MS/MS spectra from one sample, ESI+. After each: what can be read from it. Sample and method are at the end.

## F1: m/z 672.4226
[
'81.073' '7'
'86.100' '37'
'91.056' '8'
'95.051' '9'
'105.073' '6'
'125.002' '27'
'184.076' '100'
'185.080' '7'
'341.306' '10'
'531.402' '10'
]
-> Tentative composition C35H63NO9P+. Class: Glycerophospholipids. Estimated probability 0.76. tR 3.9 min.
Peaks:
- 531.402 C33H55O5+ loss of C2H8NO4P
- 341.306 C21H41O3+
- 95.051 C6H7O+

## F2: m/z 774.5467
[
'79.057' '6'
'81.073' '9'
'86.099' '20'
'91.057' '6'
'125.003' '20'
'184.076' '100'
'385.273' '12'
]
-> Ion formula C45H77NO7P+; adduct and structure open. Class: Glycerophospholipids. This scan alone may not settle the call. Estimated probability 0.94. tR 5.9 min.

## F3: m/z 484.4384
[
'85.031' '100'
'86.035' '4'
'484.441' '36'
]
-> Ion formula C29H58NO4+; adduct and structure open. This scan alone may not settle the call. Much of the strong signal is not assigned to this ion. tR 4.4 min.

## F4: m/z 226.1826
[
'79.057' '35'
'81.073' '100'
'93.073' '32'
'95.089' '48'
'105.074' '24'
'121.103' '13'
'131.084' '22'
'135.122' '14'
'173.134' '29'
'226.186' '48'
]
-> Ion formula C13H24NO2+; adduct and structure open. This scan alone may not settle the call. Much of the strong signal is not assigned to this ion. tR 4.2 min.

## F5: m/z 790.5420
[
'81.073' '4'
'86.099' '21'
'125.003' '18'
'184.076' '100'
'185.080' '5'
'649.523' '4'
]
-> Tentative composition C45H77NO8P+. Class: Glycerophospholipids. Estimated probability 0.86. tR 5.5 min.
Peaks:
- 649.523 C43H69O4+ loss of C2H8NO4P

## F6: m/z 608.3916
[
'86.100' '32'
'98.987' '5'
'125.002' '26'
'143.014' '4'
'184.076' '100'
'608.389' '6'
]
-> A weak lead: PC 22:1;O, C30H58NO9P, [M+H]+. Estimated probability 0.64. tR 4.0 min.

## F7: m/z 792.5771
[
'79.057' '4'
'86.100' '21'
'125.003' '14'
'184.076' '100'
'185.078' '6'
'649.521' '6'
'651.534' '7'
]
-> Probably PC 34:1;O2, C42H82NO10P, as [M+H]+. This scan alone may not settle the call. Estimated probability 0.85. tR 6.0 min.

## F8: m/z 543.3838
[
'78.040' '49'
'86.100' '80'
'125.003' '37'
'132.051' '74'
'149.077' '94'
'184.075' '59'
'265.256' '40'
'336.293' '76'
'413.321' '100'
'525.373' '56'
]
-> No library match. No formula scored well. Losses from the precursor: H2O to 525.373. tR 4.0 min.

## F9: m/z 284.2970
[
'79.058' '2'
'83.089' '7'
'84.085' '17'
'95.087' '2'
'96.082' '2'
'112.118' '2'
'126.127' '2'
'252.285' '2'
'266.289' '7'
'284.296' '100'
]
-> C18H38NO+; most likely C18H37NO as [M+H]+. No structure assigned. tR 4.8 min.

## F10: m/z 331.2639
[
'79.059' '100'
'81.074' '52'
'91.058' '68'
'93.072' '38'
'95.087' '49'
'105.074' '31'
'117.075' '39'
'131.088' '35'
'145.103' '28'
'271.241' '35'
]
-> Tentative composition C22H35O2+. Much of the strong signal is not assigned to this ion. tR 4.1 min.

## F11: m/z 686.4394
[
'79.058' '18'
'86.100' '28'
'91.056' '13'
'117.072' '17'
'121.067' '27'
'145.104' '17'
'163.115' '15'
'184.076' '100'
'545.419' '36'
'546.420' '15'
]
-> Tentative composition C36H65NO9P+. Class: Glycerophospholipids. This scan alone may not settle the call. Estimated probability 0.79. tR 4.0 min.
Peaks:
- 545.419 C34H57O5+ loss of C2H8NO4P

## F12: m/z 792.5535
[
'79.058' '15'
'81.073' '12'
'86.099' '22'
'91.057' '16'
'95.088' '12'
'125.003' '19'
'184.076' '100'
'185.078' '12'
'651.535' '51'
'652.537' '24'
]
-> Ion formula C45H79NO8P+; adduct and structure open. Class: Glycerophospholipids. This scan alone may not settle the call. Estimated probability 0.97. tR 6.1 min.
Peaks:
- 651.535 C43H71O4+ loss of C2H8NO4P

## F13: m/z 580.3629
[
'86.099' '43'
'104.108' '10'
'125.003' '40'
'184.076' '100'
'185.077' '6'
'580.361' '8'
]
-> C28H55NO9P+; most likely C28H54NO9P as [M+H]+. No structure assigned. Class: Glycerophospholipids. Estimated probability 0.92. tR 4.0 min.
Peaks:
- 580.361 C28H55NO9P+ precursor
- 104.108 C5H14NO+

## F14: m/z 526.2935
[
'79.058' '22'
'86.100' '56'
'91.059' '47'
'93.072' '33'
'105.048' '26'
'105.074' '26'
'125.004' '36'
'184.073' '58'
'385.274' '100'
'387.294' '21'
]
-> Ion formula C27H45NO7P+; adduct and structure open. Class: Glycerophospholipids. This scan alone may not settle the call. Estimated probability 0.97. tR 5.1 min.
Peaks:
- 385.274 C25H37O3+ loss of C2H8NO4P

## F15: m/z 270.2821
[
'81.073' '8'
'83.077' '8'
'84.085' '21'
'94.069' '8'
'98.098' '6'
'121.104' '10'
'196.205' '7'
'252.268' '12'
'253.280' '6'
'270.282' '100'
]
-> Ion formula C17H36NO+; adduct and structure open. This scan alone may not settle the call. tR 4.6 min.

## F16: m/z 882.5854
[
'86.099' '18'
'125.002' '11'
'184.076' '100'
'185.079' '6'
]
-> Tentative composition C52H83NO8P+. What was isolated is the M+2 isotope of that ion. Estimated probability 0.52. tR 5.3 min.

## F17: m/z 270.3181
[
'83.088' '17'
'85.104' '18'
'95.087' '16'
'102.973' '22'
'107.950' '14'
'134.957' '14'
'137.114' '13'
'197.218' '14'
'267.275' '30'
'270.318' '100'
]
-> Tentative composition C18H40N+. This scan alone may not settle the call. Much of the strong signal is not assigned to this ion. tR 4.2 min.

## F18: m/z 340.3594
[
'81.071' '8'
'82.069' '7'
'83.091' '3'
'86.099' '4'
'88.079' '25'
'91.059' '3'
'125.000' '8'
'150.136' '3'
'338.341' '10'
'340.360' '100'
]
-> Tentative composition C22H46NO+. This scan alone may not settle the call. tR 5.0 min.

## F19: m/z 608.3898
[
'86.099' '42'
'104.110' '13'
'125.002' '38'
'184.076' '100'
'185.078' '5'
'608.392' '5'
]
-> A weak lead: PC 22:1;O, C30H58NO9P, [M+H]+. Estimated probability 0.64. tR 4.5 min.

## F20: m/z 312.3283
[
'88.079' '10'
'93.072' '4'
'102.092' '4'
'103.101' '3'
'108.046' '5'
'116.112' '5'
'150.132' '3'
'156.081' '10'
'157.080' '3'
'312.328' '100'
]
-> Tentative composition C20H42NO+. This scan alone may not settle the call. tR 4.7 min.

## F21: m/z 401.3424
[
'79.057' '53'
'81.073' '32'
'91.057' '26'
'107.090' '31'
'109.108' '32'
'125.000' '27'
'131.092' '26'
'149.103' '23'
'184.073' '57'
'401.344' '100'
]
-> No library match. No formula scored well. tR 4.4 min.

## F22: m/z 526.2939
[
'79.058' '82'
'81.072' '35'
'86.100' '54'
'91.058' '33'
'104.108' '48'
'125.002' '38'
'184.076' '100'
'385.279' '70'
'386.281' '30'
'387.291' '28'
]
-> Ion formula C27H45NO7P+; adduct and structure open. This scan alone may not settle the call. Much of the strong signal is not assigned to this ion. tR 4.2 min.

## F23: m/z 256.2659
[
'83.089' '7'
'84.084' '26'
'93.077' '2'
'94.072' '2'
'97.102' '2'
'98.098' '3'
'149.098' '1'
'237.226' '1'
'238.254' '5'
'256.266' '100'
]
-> Ion formula C16H34NO+; adduct and structure open. This scan alone may not settle the call. tR 4.4 min.

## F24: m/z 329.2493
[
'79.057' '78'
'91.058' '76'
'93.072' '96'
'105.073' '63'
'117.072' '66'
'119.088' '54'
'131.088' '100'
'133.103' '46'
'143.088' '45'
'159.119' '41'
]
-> Ion formula C22H33O2+; adduct and structure open. This scan alone may not settle the call. Much of the strong signal is not assigned to this ion. tR 3.9 min.

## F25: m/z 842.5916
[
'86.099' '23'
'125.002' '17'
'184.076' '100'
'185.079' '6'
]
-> A weak lead: PC 38:4;O2, C46H84NO10P, [M+H]+. Estimated probability 0.69. tR 5.2 min.

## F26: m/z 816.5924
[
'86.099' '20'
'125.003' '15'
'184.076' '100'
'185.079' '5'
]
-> Tentative composition C46H84NNaO7P+. Class: Glycerophospholipids. Estimated probability 0.57. tR 5.7 min.

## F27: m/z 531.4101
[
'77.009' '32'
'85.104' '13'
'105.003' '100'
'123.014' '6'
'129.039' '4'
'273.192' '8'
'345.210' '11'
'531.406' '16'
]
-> Ion formula C30H59O5S+; adduct and structure open. This scan alone may not settle the call. Much of the strong signal is not assigned to this ion. tR 5.6 min.

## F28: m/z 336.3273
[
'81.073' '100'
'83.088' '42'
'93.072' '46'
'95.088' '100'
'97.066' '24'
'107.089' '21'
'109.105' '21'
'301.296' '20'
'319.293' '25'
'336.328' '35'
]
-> Ion formula C22H42NO+; adduct and structure open. This scan alone may not settle the call. Much of the strong signal is not assigned to this ion. tR 4.5 min.

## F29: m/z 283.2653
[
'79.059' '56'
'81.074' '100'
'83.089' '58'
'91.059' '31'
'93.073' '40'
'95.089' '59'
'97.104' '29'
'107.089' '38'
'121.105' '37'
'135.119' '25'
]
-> Tentative composition C18H35O2+. Much of the strong signal is not assigned to this ion. tR 4.3 min.

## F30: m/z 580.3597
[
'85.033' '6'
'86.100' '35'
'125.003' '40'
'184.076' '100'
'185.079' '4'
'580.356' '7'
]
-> C28H55NO9P+; most likely C28H54NO9P as [M+H]+. No structure assigned. Class: Glycerophospholipids. This scan alone may not settle the call. Estimated probability 0.80. tR 4.5 min.

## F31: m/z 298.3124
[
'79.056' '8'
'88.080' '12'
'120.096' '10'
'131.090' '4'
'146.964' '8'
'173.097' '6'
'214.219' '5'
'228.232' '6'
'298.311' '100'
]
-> Tentative composition C19H40NO+. This scan alone may not settle the call. tR 4.7 min.

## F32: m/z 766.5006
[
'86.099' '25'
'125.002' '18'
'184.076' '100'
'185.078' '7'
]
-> A weak lead: PC 34:6;O, C42H72NO9P, [M+H]+. Estimated probability 0.67. tR 4.1 min.

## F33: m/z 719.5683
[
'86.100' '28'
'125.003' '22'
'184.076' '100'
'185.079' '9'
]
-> C39H80N2O7P+; most likely C39H79N2O7P as [M+H]+. No structure assigned. Estimated probability 0.86. tR 4.9 min.

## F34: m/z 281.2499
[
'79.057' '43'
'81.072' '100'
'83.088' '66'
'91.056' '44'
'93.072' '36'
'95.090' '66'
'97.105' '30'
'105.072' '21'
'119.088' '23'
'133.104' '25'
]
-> Ion formula C18H33O2+; adduct and structure open. Much of the strong signal is not assigned to this ion. tR 3.9 min.

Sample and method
Organism or sample type: Mus musculus
Mass spectrometer: maXis
Study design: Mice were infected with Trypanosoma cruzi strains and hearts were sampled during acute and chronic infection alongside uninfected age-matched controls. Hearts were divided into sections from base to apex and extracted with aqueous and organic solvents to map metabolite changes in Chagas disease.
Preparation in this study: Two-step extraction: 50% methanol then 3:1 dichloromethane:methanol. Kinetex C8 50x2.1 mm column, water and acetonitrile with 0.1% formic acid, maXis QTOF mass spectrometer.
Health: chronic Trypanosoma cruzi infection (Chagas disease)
Material: heart tissue
Data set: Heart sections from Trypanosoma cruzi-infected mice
